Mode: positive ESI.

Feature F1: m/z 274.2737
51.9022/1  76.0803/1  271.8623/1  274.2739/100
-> Best ion formula, uncertain: C16H36NO2+.

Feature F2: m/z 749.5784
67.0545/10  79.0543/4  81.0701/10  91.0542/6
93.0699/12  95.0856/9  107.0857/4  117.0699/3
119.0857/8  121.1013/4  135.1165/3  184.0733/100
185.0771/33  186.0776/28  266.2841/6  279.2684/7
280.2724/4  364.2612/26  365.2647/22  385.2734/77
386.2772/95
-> Low-mass fragments fit 119.0857 C9H11+, 95.0856 C7H11+, 93.0699 C7H9+, 91.0542 C7H7+, 81.0701 C6H9+, 67.0545 C5H7+.

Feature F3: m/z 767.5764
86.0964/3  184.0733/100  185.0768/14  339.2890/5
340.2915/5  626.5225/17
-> Ion formula C44H81NO7P+; adduct and structure open. The selected precursor is its M+1 isotope peak. Estimated probability 0.97.

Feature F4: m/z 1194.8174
219.1750/23 [C15H23O+]  259.1688/15 [C17H23O2+]  415.1757/5 [C23H27O7+]  563.2275/100
619.2896/53  675.3528/53 [C40H51O9+]  729.2924/50 [C41H45O12+]  731.4143/61 [C44H59O9+]
785.3552/19 [C45H53O12+]  787.4786/22 [C48H67O9+]  841.4150/4 [C49H61O12+]  843.5288/15
899.5964/21
-> Best ion formula, uncertain: C73H112NO12+. Estimated probability 0.35.

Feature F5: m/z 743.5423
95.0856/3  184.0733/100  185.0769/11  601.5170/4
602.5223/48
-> Ion formula C41H77NO8P+; adduct and structure open. Class: Glycerophospholipids. The selected precursor is its M+1 isotope peak. Estimated probability 0.95.

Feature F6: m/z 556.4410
60.0779/7  89.0595/78 [C4H9O2+]  133.0858/100 [C6H13O3+]  177.1123/58 [C8H17O4+]
270.3349/9  321.1917/11  327.2015/11 [C14H31O8+]  371.2268/56 [C16H35O9+]
404.3028/9  528.5493/10
-> Likely Octaethylene glycol monododecyl ether, CCCCCCCCCCCCOCCOCCOCCOCCOCCOCCOCCOCCO or a close isomer (C28H58O9, [M+NH4]+). Class: Organooxygen compounds. Estimated probability 0.74.
Chance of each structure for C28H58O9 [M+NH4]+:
  Octaethylene glycol monododecyl ether, CCCCCCCCCCCCOCCOCCOCCOCCOCCOCCOCCOCCO 0.74
  none of these 0.26

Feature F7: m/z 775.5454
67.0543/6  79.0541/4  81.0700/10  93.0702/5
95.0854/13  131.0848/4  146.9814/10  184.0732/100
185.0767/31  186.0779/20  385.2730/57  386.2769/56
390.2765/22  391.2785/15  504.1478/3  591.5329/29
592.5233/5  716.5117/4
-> Ion formula C45H77NO7P+; adduct and structure open. Class: Glycerophospholipids. The selected precursor is its M+1 isotope peak. Estimated probability 0.93.

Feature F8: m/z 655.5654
57.0702/20 [C4H9+]  67.0545/11 [C5H7+]  69.0700/4 [C5H9+]  71.0858/18 [C5H11+]
81.0700/18 [C6H9+]  83.0857/12 [C6H11+]  85.1012/12 [C6H13+]  91.0543/11 [C7H7+]
93.0699/4 [C7H9+]  95.0855/17 [C7H11+]  97.1013/10 [C7H13+]  105.0701/10 [C8H9+]
107.0856/7 [C8H11+]  109.1014/11 [C8H13+]  119.0856/15 [C9H11+]  121.1010/4 [C9H13+]
123.1171/8 [C9H15+]  133.1015/8 [C10H13+]  203.1799/7 [C15H23+]  267.2686/4 [C18H35O+]
341.3054/4 [C21H41O3+]  655.5656/100 [precursor]
-> Best ion formula, uncertain: C43H75O4+.

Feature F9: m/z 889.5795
71.0857/8 [C5H11+]  81.0699/7 [C6H9+]  86.0968/4  93.0698/5 [C7H9+]
95.0855/8 [C7H11+]  97.1014/5 [C7H13+]  107.0858/6 [C8H11+]  109.1015/5 [C8H13+]
121.1018/5 [C9H13+]  146.9512/4  205.1960/6 [C15H25+]  271.2415/9 [C20H31+]
341.3049/100 [C21H41O3+]  469.9969/4  478.5092/4  586.4904/4
629.5486/90 [C41H73O4+]  769.5522/7  857.9241/4
-> A weak lead: PI 38:3, C47H85O13P, [M+H]+. Estimated probability 0.50.

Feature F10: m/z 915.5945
137.9314/5  213.8499/4  283.2172/4  341.3061/15 [C21H41O3+]
371.2950/6 [C25H39O2+]  400.7944/5  406.9467/5  426.6603/4
525.7616/5  655.5659/100 [C43H75O4+]  704.7537/5  796.4980/5
-> C49H88O13P+; most likely C49H87O13P as [M+H]+. No structure assigned. Estimated probability 0.71.

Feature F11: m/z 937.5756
135.9742/4  225.0087/4  283.0187/100 [C6H13NaO9P+]  372.0945/4
655.5606/8  677.5401/6  937.5676/9 [precursor]
-> A weak lead: PI 40:4, C49H87O13P, [M+Na]+. Another ion of the same compound would help confirm this. Estimated probability 0.66.

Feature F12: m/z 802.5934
184.0733/100 [C5H15NO4P+]  522.3533/4  617.5502/10 [C40H73O4+]  802.5859/4
-> Best ion formula, uncertain: C44H85NO9P+. Estimated probability 0.79.

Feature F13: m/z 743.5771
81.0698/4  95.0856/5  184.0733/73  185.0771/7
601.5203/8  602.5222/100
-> Best ion formula, uncertain: C42H81NO7P+. The selected precursor is its M+1 isotope peak.

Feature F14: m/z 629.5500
57.0702/16 [C4H9+]  67.0544/9 [C5H7+]  69.0701/5 [C5H9+]  71.0857/17 [C5H11+]
79.0542/7 [C6H7+]  81.0700/19 [C6H9+]  83.0856/9 [C6H11+]  85.1012/13 [C6H13+]
93.0699/14 [C7H9+]  95.0856/23 [C7H11+]  97.1013/10 [C7H13+]  107.0856/11 [C8H11+]
109.1012/12 [C8H13+]  111.1167/5 [C8H15+]  121.1012/12 [C9H13+]  123.1169/9 [C9H15+]
135.1168/9 [C10H15+]  205.1949/11 [C15H25+]  267.2679/6 [C18H35O+]  271.2415/7 [C20H31+]
341.3049/100 [C21H41O3+]  629.5504/55 [precursor]
-> Best ion formula, uncertain: C41H73O4+. Estimated probability 0.74.

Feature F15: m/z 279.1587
57.0702/4 [C4H9+]  149.0234/100 [C8H5O3+]
-> Tentatively MEHP, CCCCC(CC)COC(=O)c1ccccc1C(=O)O (C16H22O4, [M+H]+). Estimated probability 0.66.
Chance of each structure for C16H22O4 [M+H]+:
  MEHP, CCCCC(CC)COC(=O)c1ccccc1C(=O)O 0.66
  Octyl hydrogen phthalate, CCCCCCCCOC(=O)c1ccccc1C(=O)O 0.04
  none of these 0.30

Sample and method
Sample origin: Homo sapiens
Mass spectrometer: Thermo Q Exactive Orbitrap
Sample metadata: strain: 22Rv1; extract: butanol-methanol 1:1; genotype: THEM6 knockout 1 (CRISPR); material: prostate cancer cells; chromatography: Reversed phase; Acquity CSH C18 (100 x 2.1mm, 1.7um); condition: 22rv1_T6_KO1
Dataset: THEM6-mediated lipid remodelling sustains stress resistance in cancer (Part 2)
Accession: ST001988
